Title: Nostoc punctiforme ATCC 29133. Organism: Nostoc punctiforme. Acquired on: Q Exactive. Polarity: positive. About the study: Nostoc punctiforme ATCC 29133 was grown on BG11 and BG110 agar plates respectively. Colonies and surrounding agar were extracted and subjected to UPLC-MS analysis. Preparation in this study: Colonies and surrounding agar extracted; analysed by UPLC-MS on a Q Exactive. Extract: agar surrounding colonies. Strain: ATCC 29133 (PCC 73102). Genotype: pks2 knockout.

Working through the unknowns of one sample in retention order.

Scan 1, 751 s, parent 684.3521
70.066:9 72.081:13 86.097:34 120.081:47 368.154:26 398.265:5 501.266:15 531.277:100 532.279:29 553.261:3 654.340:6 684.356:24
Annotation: Fragments with one fitting formula: 120.081 C8H10N+, 86.097 C5H12N+, 72.081 C4H10N+, 70.066 C4H8N+.

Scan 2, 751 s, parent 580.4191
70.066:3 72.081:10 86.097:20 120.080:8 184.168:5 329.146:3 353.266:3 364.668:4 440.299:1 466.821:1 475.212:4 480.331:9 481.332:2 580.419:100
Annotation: Fragments with one fitting formula: 120.080 C8H10N+, 86.097 C5H12N+, 72.081 C4H10N+, 70.066 C4H8N+.

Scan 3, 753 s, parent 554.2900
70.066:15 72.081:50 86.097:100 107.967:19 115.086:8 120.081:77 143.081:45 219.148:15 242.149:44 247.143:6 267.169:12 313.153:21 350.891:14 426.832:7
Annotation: Fragments with one fitting formula: 120.081 C8H10N+, 115.086 C5H11N2O+, 86.097 C5H12N+, 72.081 C4H10N+, 70.066 C4H8N+.
